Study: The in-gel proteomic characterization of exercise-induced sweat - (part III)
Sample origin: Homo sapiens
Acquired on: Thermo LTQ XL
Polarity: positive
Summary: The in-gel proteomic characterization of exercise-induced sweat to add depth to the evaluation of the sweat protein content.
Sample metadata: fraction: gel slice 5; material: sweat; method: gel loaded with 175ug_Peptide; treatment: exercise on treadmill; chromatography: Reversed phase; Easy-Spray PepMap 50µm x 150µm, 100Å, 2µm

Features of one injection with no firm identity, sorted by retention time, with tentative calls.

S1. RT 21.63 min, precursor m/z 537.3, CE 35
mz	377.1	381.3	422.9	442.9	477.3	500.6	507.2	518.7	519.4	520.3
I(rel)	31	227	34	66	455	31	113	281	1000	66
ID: Best ion formula, uncertain: C33H46O4P+. This spectrum alone may not be enough to confirm it.

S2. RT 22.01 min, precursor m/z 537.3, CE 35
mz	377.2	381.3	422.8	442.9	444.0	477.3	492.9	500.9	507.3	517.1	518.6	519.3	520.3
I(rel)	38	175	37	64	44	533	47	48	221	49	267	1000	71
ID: Best ion formula, uncertain: C33H46O4P+. This spectrum alone may not be enough to confirm it.

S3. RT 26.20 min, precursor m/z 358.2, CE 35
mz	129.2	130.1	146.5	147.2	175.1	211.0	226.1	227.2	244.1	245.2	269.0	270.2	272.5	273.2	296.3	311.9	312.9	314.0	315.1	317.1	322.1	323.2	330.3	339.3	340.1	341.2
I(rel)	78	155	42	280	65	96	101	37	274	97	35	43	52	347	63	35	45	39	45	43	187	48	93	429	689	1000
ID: Best ion formula, uncertain: C15H28N5O5+. This spectrum alone may not be enough to confirm it.

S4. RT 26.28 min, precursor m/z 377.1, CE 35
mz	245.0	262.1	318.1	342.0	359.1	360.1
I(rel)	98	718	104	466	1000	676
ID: Best ion formula, uncertain: C17H21N4O6+. This spectrum alone may not be enough to confirm it.

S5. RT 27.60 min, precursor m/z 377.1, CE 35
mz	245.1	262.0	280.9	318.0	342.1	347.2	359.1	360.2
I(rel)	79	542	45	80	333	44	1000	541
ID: Best ion formula, uncertain: C17H21N4O6+. This spectrum alone may not be enough to confirm it.

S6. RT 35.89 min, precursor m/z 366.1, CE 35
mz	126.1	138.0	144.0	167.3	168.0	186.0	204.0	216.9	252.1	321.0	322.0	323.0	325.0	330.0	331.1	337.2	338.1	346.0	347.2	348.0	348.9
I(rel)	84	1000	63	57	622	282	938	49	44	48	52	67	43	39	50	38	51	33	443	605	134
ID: Best ion formula, uncertain: C14H24NO10+. This spectrum alone may not be enough to confirm it.

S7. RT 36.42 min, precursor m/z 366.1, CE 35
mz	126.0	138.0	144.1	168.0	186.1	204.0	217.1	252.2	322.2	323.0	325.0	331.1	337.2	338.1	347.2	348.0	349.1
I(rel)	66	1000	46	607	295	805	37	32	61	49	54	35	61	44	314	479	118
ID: Best ion formula, uncertain: C14H24NO10+. This spectrum alone may not be enough to confirm it.

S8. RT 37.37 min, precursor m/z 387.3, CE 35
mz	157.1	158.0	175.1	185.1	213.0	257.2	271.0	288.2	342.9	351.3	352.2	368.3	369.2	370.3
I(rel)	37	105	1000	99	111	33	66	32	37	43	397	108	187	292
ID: Best ion formula, uncertain: C17H35N6O4+. This spectrum alone may not be enough to confirm it.

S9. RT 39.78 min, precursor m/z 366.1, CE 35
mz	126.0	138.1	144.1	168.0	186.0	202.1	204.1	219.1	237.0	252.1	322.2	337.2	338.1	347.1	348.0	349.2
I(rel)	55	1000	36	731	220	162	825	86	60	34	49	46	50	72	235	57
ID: Best ion formula, uncertain: C14H24NO10+. This spectrum alone may not be enough to confirm it.

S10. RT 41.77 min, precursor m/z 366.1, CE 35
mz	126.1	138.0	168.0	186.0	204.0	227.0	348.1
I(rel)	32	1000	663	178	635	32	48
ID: Best ion formula, uncertain: C14H24NO10+. This spectrum alone may not be enough to confirm it.

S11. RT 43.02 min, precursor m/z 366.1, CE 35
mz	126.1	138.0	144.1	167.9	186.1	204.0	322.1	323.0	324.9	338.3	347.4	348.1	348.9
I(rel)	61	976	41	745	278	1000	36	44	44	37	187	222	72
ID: Best ion formula, uncertain: C14H24NO10+. This spectrum alone may not be enough to confirm it.

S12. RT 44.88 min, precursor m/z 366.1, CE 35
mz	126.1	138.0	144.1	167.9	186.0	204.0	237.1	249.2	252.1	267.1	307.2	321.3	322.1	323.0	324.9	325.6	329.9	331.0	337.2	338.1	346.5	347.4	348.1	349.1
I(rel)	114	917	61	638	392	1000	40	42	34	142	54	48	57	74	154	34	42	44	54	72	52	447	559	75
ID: Best ion formula, uncertain: C14H24NO10+. This spectrum alone may not be enough to confirm it.

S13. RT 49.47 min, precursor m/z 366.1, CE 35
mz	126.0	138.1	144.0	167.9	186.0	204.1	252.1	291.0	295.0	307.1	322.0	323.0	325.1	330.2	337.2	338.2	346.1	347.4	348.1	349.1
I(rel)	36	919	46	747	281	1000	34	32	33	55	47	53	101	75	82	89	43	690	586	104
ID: Best ion formula, uncertain: C14H24NO10+. This spectrum alone may not be enough to confirm it.

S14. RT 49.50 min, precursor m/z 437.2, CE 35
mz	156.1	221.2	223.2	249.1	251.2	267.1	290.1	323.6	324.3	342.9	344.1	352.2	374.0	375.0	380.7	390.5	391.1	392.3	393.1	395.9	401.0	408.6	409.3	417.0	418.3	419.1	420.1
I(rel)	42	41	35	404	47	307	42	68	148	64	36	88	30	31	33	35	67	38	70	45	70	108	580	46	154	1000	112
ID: Best ion formula, uncertain: C21H34NaO8+. This spectrum alone may not be enough to confirm it.

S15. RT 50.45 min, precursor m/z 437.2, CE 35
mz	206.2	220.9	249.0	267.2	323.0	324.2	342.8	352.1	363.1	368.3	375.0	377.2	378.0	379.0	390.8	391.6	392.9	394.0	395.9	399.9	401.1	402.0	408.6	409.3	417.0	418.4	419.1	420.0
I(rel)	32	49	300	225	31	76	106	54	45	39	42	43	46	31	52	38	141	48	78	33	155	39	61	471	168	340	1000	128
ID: Best ion formula, uncertain: C21H34NaO8+. This spectrum alone may not be enough to confirm it.

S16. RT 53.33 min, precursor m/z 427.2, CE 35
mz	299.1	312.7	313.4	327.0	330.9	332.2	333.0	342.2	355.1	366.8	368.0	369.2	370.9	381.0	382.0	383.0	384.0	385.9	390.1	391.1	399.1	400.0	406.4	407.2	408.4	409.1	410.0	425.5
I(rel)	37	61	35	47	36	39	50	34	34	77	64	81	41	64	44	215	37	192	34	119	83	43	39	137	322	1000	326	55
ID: Best ion formula, uncertain: C24H36NaO5+. This spectrum alone may not be enough to confirm it.

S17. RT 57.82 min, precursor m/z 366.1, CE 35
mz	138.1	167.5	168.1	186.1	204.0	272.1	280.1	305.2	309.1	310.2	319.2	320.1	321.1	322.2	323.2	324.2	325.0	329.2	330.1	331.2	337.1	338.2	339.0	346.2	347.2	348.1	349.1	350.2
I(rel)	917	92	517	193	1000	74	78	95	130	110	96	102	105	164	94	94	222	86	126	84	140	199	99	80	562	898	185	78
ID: Best ion formula, uncertain: C14H24NO10+. This spectrum alone may not be enough to confirm it.

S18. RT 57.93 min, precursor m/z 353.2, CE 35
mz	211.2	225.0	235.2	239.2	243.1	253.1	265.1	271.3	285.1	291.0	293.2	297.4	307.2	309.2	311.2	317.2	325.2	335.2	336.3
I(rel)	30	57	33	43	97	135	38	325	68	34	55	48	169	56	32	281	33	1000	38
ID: Best ion formula, uncertain: C24H33O2+. This spectrum alone may not be enough to confirm it.

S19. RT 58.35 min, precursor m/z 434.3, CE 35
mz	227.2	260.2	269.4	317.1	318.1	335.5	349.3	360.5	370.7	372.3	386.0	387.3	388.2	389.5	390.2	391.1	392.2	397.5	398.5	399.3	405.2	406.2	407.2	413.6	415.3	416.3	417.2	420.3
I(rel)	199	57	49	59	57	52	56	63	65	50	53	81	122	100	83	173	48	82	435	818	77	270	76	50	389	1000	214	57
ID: Best ion formula, uncertain: C21H40NO8+. This spectrum alone may not be enough to confirm it.

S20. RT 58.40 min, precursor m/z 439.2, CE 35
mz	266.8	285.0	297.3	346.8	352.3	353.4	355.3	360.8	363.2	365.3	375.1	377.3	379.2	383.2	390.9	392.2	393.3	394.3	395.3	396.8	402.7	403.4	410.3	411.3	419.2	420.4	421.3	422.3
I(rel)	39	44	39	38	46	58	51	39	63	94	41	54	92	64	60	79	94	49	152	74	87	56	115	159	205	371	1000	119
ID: Best ion formula, uncertain: C21H36NaO8+. This spectrum alone may not be enough to confirm it.

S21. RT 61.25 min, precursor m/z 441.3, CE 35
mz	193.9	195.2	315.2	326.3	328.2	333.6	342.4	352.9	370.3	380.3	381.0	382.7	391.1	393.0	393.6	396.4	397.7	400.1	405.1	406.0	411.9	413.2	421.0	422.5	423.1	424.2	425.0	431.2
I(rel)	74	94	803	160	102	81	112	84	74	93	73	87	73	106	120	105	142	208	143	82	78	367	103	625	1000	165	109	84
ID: Best ion formula, uncertain: C26H42NaO4+. This spectrum alone may not be enough to confirm it.
